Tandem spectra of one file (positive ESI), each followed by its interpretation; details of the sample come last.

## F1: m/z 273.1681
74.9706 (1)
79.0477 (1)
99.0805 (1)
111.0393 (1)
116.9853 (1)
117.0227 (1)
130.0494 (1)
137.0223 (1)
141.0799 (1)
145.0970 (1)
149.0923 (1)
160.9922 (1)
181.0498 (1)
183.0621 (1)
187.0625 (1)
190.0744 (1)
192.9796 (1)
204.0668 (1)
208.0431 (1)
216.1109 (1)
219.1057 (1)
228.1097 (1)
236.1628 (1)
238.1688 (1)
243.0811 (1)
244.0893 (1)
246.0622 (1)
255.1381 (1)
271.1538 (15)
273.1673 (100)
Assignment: The ion is C12H26NaO5+. This ion alone may not settle the call. RT = 2.3 min

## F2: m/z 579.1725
105.0155 (8)
105.0671 (10)
121.1029 (9)
127.0342 (11)
133.1008 (16) [C10H13+]
145.0184 (8)
149.0848 (13)
176.0499 (11)
177.0530 (31) [C10H9O3+]
198.0972 (10)
205.0629 (9) [C15H9O+]
251.1440 (9) [C18H19O+]
257.2126 (8)
283.0598 (22) [C16H11O5+]
284.0677 (23)
309.0788 (11) [C11H17O10+]
313.0357 (13) [C16H9O7+]
313.0718 (66) [C17H13O6+]
314.0825 (30)
315.0833 (9)
324.1831 (8)
331.1409 (12)
338.0727 (11)
349.0688 (8)
353.1017 (13) [C20H17O6+]
379.0841 (9) [C14H19O12+]
397.0876 (25) [C21H17O8+ loss of C6H14O6]
414.0799 (9)
415.1002 (27) [C21H19O9+ loss of C6H12O5]
416.0912 (10)
417.2560 (9)
433.1100 (100) [C21H21O10+ loss of C6H10O4]
434.1142 (14)
463.1888 (12)
577.1661 (15)
577.2754 (10)
Assignment: Ion C27H31O14+, likely [M+H]+ of C27H30O14; structure open. RT = 2.3 min.
Possible structures for C27H30O14 [M+H]+ (probability): Vitexin-2''-O-rhamnoside, CC1OC(OC2C(c3c(O)cc(O)c4c(=O)cc(-c5ccc(O)cc5)oc34)OC(CO)C(O)C2O)C(O)C(O)C1O 17%; CC1OC(OC2C(CO)OC(c3cc(O)c4c(=O)cc(-c5ccc(O)c(O)c5)oc4c3)C(O)C2O)C(O)C(O)C1O 3%; CC1OC(OC2C(c3cc(-c4cc(=O)c5c(O)cc(O)cc5o4)ccc3O)OC(CO)C(O)C2O)C(O)C(O)C1O 3%; none of these 77%

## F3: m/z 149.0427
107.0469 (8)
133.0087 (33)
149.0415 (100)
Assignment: The ion is C4H6N4NaO+. This scan alone may not settle the call. RT = 2.4 min

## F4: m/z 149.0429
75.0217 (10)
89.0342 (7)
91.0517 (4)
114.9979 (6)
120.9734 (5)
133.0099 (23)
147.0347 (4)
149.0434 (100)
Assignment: Best ion formula, uncertain: C5H9O5+. This scan alone may not settle the call. RT = 2.4 min

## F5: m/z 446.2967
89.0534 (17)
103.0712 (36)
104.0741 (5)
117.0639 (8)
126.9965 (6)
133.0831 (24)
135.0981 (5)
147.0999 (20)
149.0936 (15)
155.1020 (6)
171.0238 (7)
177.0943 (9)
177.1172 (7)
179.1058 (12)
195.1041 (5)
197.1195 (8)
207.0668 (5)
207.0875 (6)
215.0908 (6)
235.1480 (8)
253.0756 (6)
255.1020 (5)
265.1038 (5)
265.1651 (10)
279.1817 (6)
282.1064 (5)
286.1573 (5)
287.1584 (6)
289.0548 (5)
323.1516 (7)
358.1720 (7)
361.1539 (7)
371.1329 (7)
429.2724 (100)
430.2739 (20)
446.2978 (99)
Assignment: The ion is C19H44NO10+. This scan alone may not settle the call. RT = 2.4 min

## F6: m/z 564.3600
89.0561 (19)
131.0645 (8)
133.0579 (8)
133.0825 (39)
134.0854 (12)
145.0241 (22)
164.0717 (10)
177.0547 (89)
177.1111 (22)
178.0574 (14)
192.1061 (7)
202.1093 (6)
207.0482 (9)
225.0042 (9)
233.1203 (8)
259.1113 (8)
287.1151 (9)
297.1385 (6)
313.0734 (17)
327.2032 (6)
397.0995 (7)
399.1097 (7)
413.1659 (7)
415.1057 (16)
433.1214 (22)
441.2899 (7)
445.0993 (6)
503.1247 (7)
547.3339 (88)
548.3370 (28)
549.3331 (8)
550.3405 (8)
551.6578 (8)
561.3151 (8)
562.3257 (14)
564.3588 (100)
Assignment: Best ion formula, uncertain: C24H54NO13+. This scan alone may not settle the call. RT = 2.4 min

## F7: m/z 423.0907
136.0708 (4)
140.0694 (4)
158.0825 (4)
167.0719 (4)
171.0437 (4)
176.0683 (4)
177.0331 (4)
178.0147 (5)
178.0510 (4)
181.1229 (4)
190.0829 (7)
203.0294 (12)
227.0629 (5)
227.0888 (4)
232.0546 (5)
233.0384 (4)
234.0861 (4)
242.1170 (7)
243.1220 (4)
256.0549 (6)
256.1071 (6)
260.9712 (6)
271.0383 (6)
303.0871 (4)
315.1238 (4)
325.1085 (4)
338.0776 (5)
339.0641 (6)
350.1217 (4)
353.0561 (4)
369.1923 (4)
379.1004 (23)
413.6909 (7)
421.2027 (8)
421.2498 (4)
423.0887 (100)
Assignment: Best ion formula, uncertain: C17H20NaO11+. This scan alone may not settle the call. RT = 2.5 min

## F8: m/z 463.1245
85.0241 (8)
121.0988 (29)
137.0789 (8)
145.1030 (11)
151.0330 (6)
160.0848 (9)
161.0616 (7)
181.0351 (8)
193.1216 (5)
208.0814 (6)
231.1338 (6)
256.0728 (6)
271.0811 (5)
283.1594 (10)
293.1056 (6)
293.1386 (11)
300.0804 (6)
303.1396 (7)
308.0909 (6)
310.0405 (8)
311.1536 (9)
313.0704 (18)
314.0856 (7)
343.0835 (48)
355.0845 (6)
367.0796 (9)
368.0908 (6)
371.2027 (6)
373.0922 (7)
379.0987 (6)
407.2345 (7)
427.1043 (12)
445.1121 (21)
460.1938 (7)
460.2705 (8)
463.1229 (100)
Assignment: Best ion formula, uncertain: C22H23O11+. RT = 2.5 min

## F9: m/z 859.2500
109.0247 (6)
127.0379 (4) [C6H7O3+]
145.0308 (5)
145.0479 (7) [C6H9O4+]
153.0150 (4)
159.0291 (7) [C6H7O5+]
165.0113 (5)
177.0092 (5)
177.0546 (19) [C10H9O3+]
190.0484 (4)
195.0320 (19)
203.0331 (6) [C11H7O4+]
207.0661 (4) [C11H11O4+]
231.0551 (4)
249.0672 (6)
260.9675 (4)
261.0356 (6)
263.0545 (8) [C13H11O6+]
302.1186 (5)
303.0855 (100) [C16H15O6+]
304.0913 (14)
327.0891 (7) [C11H19O11+]
345.0931 (15) [C18H17O7+]
369.0892 (16)
411.1161 (8)
413.1237 (5)
423.0895 (8) [C19H19O11+]
431.1359 (11)
465.1339 (10)
533.1202 (5) [C14H29O21+]
533.2088 (5) [C20H37O16+]
534.1339 (5)
551.1439 (11) [C18H31O19+]
552.1444 (4)
697.1956 (5) [C31H37O18+ loss of C6H10O5]
857.3561 (5)
Assignment: Ion C37H47O23+, likely [M+H]+ of C37H46O23; structure open. RT = 2.5 min

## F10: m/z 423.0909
79.0526 (1)
81.0658 (1)
123.0122 (1)
123.0770 (1) [C6H12NaO+]
127.0338 (3)
137.1397 (1)
150.1051 (1)
153.0504 (1) [C6H10NaO3+]
154.0558 (1)
155.0657 (1)
155.1097 (1)
157.1187 (1)
163.0793 (1)
178.0407 (1)
185.0398 (1) [C6H10NaO5+]
210.0876 (1)
211.1258 (1)
227.0526 (2)
227.0884 (1)
230.0921 (1)
235.1857 (1)
242.1176 (1)
246.0297 (1)
271.0473 (2)
325.0620 (1)
326.0734 (1)
337.0913 (3)
338.0925 (2)
339.0471 (1)
361.1424 (2)
375.1245 (1)
378.0498 (1)
379.0996 (10) [C16H20NaO9+ loss of CO2]
380.1045 (2)
421.2029 (1)
423.0908 (100) [C17H20NaO11+ precursor]
Assignment: Best ion formula, uncertain: C17H20NaO11+. This scan alone may not settle the call. RT = 2.5 min

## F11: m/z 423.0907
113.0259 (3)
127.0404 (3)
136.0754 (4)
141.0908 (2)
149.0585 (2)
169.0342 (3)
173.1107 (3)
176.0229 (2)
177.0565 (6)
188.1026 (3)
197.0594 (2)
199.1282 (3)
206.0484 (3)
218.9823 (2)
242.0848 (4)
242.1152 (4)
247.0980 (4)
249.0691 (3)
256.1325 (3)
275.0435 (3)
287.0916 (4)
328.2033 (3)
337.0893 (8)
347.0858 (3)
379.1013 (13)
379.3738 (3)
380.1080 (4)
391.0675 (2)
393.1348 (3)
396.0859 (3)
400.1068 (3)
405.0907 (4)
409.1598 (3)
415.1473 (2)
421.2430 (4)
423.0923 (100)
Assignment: Best ion formula, uncertain: C17H20NaO11+. This scan alone may not settle the call. RT = 2.5 min

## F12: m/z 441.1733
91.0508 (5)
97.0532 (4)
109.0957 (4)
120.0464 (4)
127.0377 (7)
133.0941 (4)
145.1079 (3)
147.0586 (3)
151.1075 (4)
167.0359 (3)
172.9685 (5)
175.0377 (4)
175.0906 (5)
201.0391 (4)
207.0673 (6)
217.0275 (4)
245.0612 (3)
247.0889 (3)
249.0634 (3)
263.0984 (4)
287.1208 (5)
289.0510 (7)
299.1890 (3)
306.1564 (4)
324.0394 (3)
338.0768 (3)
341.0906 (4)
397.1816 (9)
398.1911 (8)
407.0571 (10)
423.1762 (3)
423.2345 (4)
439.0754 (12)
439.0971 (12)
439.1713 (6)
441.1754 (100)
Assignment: Best ion formula, uncertain: C19H30NaO10+. This scan alone may not settle the call. RT = 2.5 min

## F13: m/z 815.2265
94.0700 (4)
99.0392 (4)
103.0367 (8)
127.0379 (15) [C6H7O3+]
145.0528 (5)
146.0553 (4)
154.0406 (4)
163.1104 (4)
177.0524 (7) [C10H9O3+]
248.1344 (5)
272.0952 (4)
289.0388 (5) [C7H13O12+]
301.1127 (4)
303.0551 (4)
307.1044 (4)
317.1114 (5)
329.1703 (4) [C20H25O4+]
332.0544 (22)
334.1617 (5)
347.0783 (100) [C10H19O13+]
348.0824 (27)
351.1079 (7) [C17H19O8+]
374.0853 (4)
395.1714 (4) [C20H27O8+]
413.1122 (4)
417.1669 (4)
441.1753 (5) [C21H29O10+]
484.2198 (4)
496.1808 (4)
534.2521 (5)
542.2262 (5)
653.1759 (9)
658.1810 (4)
811.4032 (4)
812.4669 (4)
813.2817 (7)
Assignment: Best ion formula, uncertain: C35H43O22+. RT = 2.5 min

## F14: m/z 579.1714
85.0244 (2)
129.0504 (4)
133.0840 (2)
271.0607 (100) [C15H11O5+]
272.0608 (19)
273.0744 (4) [C15H13O5+]
313.0751 (3)
433.1154 (59) [C21H21O10+ loss of C6H10O4]
434.1181 (15)
435.1259 (3)
561.3489 (5)
577.2799 (2)
579.1727 (23) [C27H31O14+ precursor]
Assignment: Tentatively Isorhoifolin, CC1OC(OCC2OC(Oc3cc(O)c4c(=O)cc(-c5ccc(O)cc5)oc4c3)C(O)C(O)C2O)C(O)C(O)C1O or a related isomer (C27H30O14, [M+H]+). RT = 2.5 min.
Possible structures for C27H30O14 [M+H]+ (probability): Isorhoifolin, CC1OC(OCC2OC(Oc3cc(O)c4c(=O)cc(-c5ccc(O)cc5)oc4c3)C(O)C(O)C2O)C(O)C(O)C1O 67%; none of these 33%

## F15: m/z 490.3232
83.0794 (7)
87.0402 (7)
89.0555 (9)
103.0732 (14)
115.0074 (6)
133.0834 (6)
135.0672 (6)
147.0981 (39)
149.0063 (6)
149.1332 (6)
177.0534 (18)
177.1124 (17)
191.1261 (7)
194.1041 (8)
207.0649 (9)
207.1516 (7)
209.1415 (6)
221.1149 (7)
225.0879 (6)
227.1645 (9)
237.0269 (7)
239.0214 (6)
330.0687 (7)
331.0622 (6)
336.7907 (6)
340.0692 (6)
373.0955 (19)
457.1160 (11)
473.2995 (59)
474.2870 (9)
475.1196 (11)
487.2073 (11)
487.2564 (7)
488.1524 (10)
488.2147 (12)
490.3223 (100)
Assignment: Best ion formula, uncertain: C21H48NO11+. RT = 2.5 min

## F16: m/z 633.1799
89.0527 (5)
93.0644 (5)
122.0549 (5)
123.0408 (5) [C5H8NaO2+]
137.0531 (4)
141.0450 (4)
204.0863 (6)
238.0868 (4)
245.1748 (6) [C13H25O4+]
259.0942 (4)
265.1230 (4) [C18H17O2+]
293.1452 (4)
300.1311 (5)
303.0832 (9)
304.0832 (7)
307.1454 (4)
319.1125 (5)
331.1063 (14)
365.0641 (6)
370.0960 (5)
379.1215 (4)
384.2661 (5)
395.0653 (4)
407.2136 (5)
433.1516 (4)
438.1916 (5)
443.1887 (4)
470.0816 (5)
471.2051 (6)
476.1324 (9)
477.1246 (4) [C19H25O14+ loss of C9H9NaO]
483.1201 (5) [C23H24NaO10+ loss of C5H10O5]
614.2100 (4)
630.2279 (4)
631.1688 (9)
633.1777 (100) [C28H34NaO15+ precursor]
Assignment: [M+Na]+ of C28H34O15; probably COc1cc(C2CC(=O)c3c(O)cc(OC4OC(CO)C(O)C(O)C4OC4OC(C)C(O)C(O)C4O)cc3O2)ccc1O or a near isomer. This scan alone may not settle the call. RT = 2.5 min.
Possible structures for C28H34O15 [M+Na]+ (probability): Hesperidin, COc1ccc(C2CC(=O)c3c(O)cc(OC4OC(COC5OC(C)C(O)C(O)C5O)C(O)C(O)C4O)cc3O2)cc1O 30%; Neohesperidin, COc1ccc(C2CC(=O)c3c(O)cc(OC4OC(CO)C(O)C(O)C4OC4OC(C)C(O)C(O)C4O)cc3O2)cc1O 8%; Clematin, COc1cc(C2CC(=O)c3c(O)cc(OC4OC(COC5OC(C)C(O)C(O)C5O)C(O)C(O)C4O)cc3O2)ccc1O 6%; COc1cc(C2CC(=O)c3c(O)cc(OC4OC(CO)C(O)C(O)C4OC4OC(C)C(O)C(O)C4O)cc3O2)ccc1O 5%; COc1ccc(C=CC(=O)c2c(O)cc(OC3OC(CO)C(O)C(O)C3OC3OC(C)C(O)C(O)C3O)cc2O)cc1O 4%; none of these 47%

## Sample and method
Source: Citrus sinensis
Mass spectrometer: maXis 4G
Sample: extract: ethanol (100%); material: leaf
Study: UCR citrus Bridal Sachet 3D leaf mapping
